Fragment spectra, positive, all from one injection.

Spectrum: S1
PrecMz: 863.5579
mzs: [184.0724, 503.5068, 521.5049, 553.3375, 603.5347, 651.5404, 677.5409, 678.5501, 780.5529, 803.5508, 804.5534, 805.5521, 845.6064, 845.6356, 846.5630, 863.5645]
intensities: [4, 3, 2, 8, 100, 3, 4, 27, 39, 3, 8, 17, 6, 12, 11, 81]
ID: Ion formula probably C45H84O13P+. This ion alone may not settle the call. (p = 0.51). It comes off at 5.8 min.
Assigned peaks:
  m/z 863.5645 precursor
  m/z 846.5630 C45H83O12P+•
  m/z 603.5347 C39H71O4+
  m/z 553.3375 C30H49O9+

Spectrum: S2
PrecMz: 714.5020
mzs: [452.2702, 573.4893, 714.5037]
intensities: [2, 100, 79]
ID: Ion formula probably C39H73NO8P+. (p = 0.78). It comes off at 5.9 min.
Assigned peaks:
  m/z 714.5037 precursor
  m/z 573.4893 C37H65O4+

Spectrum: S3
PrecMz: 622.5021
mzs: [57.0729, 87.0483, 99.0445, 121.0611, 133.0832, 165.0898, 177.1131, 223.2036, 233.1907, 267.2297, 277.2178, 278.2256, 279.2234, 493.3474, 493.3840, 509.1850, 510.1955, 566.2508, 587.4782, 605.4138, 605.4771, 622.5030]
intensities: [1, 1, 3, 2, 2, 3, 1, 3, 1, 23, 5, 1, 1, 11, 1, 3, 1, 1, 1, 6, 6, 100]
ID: Mass differences fit NH3 to 605.4771. Low-mass fragments fit 99.0445 C5H7O2+. No confident formula. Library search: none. It comes off at 5.9 min.

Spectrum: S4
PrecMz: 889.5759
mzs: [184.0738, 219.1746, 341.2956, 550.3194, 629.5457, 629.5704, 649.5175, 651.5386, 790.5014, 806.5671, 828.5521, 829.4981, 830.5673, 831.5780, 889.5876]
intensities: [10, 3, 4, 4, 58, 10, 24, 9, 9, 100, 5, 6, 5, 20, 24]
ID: Ion formula probably C47H86O13P+. This ion alone may not settle the call. (p = 0.83). It comes off at 6.0 min.
Assigned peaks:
  m/z 889.5876 precursor
  m/z 651.5386 C36H75O9+
  m/z 649.5175 C36H74O7P+
  m/z 629.5704 C38H77O6+
  m/z 629.5457 C41H73O4+

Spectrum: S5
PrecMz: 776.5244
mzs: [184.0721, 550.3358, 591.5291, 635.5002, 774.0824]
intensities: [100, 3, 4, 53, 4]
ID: Ion formula probably C44H75NO8P+. (p = 0.85). It comes off at 6.1 min.
Assigned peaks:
  m/z 184.0721 C5H15NO4P+

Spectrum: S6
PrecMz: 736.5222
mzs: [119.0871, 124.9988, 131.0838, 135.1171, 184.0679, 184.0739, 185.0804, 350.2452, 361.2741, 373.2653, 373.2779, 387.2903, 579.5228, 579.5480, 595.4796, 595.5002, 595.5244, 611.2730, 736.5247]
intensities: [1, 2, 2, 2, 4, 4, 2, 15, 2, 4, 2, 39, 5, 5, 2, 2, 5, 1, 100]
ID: Ion formula probably C42H75NO7P+. (p = 0.80). It comes off at 6.4 min.
Assigned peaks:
  m/z 736.5247 precursor
  m/z 579.5480 C41H71O+
  m/z 387.2903 C25H39O3+
  m/z 361.2741 C23H37O3+
  m/z 185.0804 C9H13O4+
  m/z 184.0739 C5H15NO4P+
  m/z 135.1171 C10H15+
  m/z 124.9988 C2H6O4P+

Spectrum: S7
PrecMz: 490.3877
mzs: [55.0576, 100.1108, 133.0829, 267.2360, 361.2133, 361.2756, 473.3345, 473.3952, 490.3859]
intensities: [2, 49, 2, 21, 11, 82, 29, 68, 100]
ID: Ion formula probably C30H52NO4+. This scan alone may not settle the call. It comes off at 6.6 min.

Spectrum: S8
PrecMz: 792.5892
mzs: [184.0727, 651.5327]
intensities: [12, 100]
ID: Likely the lipid PC O-38:6 (C46H82NO7P, [M+H]+). (p = 0.78). It comes off at 6.7 min.
Assigned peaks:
  m/z 184.0727 C5H15NO4P+

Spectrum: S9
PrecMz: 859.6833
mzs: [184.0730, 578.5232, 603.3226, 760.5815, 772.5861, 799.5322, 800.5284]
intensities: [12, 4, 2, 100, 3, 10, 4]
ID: C48H96N2O8P+; most likely C48H92NO8P as [M+NH4]+. No structure assigned. (p = 0.72). It comes off at 6.7 min.
Assigned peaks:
  m/z 760.5815 C42H83NO8P+ loss of C6H13N
  m/z 184.0730 C5H15NO4P+

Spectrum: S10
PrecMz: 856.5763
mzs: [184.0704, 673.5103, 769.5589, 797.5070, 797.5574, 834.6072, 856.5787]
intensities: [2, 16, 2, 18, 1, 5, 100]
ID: Tentatively the lipid PC 40:6 (C48H84NO8P, [M+Na]+). (p = 0.60). It comes off at 6.8 min.
Assigned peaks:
  m/z 856.5787 precursor
  m/z 797.5070 C45H75NaO8P+ loss of C3H9N

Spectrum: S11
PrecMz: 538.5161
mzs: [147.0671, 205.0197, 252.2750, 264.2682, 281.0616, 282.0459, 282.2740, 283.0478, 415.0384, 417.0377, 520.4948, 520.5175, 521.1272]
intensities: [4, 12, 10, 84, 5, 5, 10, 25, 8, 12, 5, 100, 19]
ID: Ion formula probably C34H68NO3+. Some main peaks are unassigned, so the spectrum may be mixed. It comes off at 6.8 min.

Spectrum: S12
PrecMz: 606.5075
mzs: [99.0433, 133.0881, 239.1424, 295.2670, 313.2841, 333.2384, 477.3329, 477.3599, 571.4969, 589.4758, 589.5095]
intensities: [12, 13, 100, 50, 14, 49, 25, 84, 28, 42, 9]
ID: Ion formula probably C35H69NNaO5+. This ion alone may not settle the call. It comes off at 6.9 min.

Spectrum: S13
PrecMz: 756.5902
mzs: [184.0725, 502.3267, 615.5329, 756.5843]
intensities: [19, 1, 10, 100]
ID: C43H83NO7P+; most likely C43H82NO7P as [M+H]+. No structure assigned. Class: Glycerophospholipids. (p = 0.73). It comes off at 6.9 min.
Assigned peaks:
  m/z 756.5843 precursor
  m/z 615.5329 C40H71O4+
  m/z 184.0725 C5H15NO4P+

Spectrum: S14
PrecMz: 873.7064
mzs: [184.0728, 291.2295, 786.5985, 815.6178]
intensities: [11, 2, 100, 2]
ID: C49H98N2O8P+; most likely C49H94NO8P as [M+NH4]+. No structure assigned. Class: Glycerophospholipids. (p = 0.86). It comes off at 7.0 min.
Assigned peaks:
  m/z 786.5985 C44H85NO8P+ loss of C5H13N
  m/z 184.0728 C5H15NO4P+

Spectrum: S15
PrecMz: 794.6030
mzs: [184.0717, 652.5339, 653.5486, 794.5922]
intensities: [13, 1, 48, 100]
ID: Ion formula probably C46H85NO7P+. Class: Glycerophospholipids. This scan alone may not settle the call. (p = 0.80). It comes off at 7.3 min.
Assigned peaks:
  m/z 184.0717 C9H12O4+•

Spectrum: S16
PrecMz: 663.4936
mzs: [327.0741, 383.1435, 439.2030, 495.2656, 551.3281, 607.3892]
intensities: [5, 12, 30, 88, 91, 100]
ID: Ion formula probably C41H68NaO5+. This ion alone may not settle the call. Some main peaks are unassigned, so the spectrum may be mixed. It comes off at 7.5 min.

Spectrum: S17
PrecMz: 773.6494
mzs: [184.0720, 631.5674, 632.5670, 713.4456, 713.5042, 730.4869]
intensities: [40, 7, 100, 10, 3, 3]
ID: The ion is C44H90N2O6P+. It comes off at 7.5 min.

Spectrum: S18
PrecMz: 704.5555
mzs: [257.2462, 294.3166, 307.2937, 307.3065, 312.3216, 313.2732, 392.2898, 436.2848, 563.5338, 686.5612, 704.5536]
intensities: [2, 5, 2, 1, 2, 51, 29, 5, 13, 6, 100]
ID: C39H79NO7P+; most likely C39H78NO7P as [M+H]+. No structure assigned. This scan alone may not settle the call. (p = 0.80). It comes off at 7.7 min.
Assigned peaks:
  m/z 704.5536 precursor
  m/z 392.2898 C20H43NO4P+
  m/z 313.2732 C19H37O3+

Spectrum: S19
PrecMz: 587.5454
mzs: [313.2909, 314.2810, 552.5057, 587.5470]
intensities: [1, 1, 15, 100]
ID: Ion formula probably C35H72NO5+. The selected precursor is its M+1 isotope peak. It comes off at 7.7 min.

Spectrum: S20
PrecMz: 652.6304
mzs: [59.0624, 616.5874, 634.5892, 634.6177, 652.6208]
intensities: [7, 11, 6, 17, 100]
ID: Reads as inorganic or metal-containing ion. (p = 0.65). It comes off at 7.9 min.

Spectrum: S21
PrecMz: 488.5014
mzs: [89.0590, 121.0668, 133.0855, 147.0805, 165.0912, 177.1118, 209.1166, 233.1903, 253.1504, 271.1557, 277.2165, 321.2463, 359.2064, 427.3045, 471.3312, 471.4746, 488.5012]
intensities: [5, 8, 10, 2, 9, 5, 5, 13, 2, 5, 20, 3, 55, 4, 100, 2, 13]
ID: Low-mass fragments fit 165.0912 C10H13O2+, 89.0590 C4H9O2+. No confident formula. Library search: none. It comes off at 8.1 min.

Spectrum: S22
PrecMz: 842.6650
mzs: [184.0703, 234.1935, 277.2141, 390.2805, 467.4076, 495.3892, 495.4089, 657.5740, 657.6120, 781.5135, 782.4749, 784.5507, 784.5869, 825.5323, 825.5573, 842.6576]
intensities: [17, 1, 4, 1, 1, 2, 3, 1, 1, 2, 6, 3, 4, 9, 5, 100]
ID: The ion is C48H93NO8P+. This scan alone may not settle the call. It comes off at 8.1 min.

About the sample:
Species: Rattus norvegicus
This injection: method: positive mode; material: isolated skeletal muscle mitochondria (gastrocnemius); strain: high capacity runner (HCR); treatment: rest (no exercise)
Data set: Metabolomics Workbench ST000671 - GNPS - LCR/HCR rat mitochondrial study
